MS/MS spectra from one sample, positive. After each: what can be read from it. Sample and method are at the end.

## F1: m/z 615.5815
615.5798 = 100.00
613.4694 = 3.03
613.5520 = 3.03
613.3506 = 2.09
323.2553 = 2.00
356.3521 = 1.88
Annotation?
Composition C38H76N2NaO2+; not identified further. Another ion of the same compound would help confirm this. tR 713 s.

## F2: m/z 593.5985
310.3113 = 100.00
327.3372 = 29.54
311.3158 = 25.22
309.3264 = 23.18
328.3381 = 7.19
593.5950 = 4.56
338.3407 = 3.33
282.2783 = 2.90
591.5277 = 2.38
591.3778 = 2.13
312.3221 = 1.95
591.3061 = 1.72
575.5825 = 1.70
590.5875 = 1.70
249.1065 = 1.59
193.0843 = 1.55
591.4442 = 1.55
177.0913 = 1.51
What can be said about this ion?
Likely CCCCCCCCCCCCCCCCCC(=O)NCCNC(=O)CCCCCCCCCCCCCCCCC or a close isomer (C38H76N2O2, [M+H]+). Class: Fatty Acyls. tR 714 s.
Structure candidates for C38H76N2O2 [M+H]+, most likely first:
  CCCCCCCCCCCCCCCCCC(=O)NCCNC(=O)CCCCCCCCCCCCCCCCC: 0.75
  something else: 0.25
Peak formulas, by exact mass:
  593.5950 precursor
  327.3372 C20H43N2O+
  310.3113 C20H40NO+
  309.3264 C20H41N2+

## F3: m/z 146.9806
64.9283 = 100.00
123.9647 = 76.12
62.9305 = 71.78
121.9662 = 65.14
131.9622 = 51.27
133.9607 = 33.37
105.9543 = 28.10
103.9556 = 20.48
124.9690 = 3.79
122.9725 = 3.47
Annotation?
Likely inorganic or metal-containing ion. tR 730 s.

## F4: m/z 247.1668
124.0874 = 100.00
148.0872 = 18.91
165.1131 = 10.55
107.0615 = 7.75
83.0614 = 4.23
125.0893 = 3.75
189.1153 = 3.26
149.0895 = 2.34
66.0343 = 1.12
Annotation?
Best ion formula, uncertain: C12H19N6+. tR 731 s.
Peak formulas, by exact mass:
  165.1131 C8H13N4+
  148.0872 C8H10N3+
  124.0874 C6H10N3+
  107.0615 C6H7N2+
  83.0614 C4H7N2+

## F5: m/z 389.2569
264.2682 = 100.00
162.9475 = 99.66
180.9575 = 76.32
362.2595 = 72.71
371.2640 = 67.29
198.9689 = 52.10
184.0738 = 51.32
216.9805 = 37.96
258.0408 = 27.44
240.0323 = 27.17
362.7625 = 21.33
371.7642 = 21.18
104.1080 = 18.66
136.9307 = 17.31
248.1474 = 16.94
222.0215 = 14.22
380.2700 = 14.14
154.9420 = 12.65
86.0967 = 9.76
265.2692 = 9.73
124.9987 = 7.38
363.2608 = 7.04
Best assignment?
Small ions: 104.1080 C5H14NO+, 86.0967 C5H12N+. Commonly read as 104.1080 (choline), though other structures fit. tR 734 s.

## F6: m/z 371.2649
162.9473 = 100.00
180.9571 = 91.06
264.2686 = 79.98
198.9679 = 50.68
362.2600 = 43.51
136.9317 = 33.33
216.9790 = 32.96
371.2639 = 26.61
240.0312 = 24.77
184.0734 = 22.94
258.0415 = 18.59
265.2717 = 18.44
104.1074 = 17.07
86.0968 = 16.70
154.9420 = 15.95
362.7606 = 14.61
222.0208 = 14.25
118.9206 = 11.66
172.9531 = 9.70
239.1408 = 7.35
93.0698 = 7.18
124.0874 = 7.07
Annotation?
Small ions: 104.1074 C5H14NO+, 93.0698 C7H9+, 86.0968 C5H12N+. Commonly read as 104.1074 (choline), though other structures fit. tR 735 s.

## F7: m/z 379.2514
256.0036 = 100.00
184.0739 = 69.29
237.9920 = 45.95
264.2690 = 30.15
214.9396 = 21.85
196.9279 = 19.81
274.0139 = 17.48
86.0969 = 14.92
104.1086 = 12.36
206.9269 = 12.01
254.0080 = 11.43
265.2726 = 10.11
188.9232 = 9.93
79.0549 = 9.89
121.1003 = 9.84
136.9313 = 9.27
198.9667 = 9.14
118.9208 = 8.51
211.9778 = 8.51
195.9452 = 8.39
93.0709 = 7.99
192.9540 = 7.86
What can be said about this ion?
Small ions: 93.0709 C7H9+, 86.0969 C5H12N+, 79.0549 C6H7+. tR 736 s.

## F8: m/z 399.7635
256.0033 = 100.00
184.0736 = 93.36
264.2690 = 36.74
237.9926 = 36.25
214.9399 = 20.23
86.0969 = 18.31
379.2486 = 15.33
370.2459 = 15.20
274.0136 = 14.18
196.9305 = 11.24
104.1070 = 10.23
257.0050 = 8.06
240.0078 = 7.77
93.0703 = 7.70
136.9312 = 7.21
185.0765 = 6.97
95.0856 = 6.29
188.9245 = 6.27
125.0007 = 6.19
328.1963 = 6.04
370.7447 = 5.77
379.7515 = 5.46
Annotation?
Small ions: 104.1070 C5H14NO+, 95.0856 C7H11+, 93.0703 C7H9+, 86.0969 C5H12N+. tR 738 s.

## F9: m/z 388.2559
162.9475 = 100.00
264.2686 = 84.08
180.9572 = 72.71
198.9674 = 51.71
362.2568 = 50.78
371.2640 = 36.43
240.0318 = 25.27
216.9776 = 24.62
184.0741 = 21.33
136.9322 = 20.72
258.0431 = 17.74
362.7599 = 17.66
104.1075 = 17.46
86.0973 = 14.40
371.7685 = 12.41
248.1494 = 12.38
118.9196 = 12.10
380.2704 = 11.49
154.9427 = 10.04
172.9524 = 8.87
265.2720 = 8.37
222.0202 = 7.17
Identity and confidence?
Small ions: 104.1075 C5H14NO+, 86.0973 C5H12N+. Commonly read as 104.1075 (choline), though other structures fit. tR 738 s.

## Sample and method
Source: Homo sapiens
Instrument: maXis
Time: time point 9
Material: saliva
Extract: methanol
Study: SEED - Saliva Metabolomics
Tags: SEED, Saliva
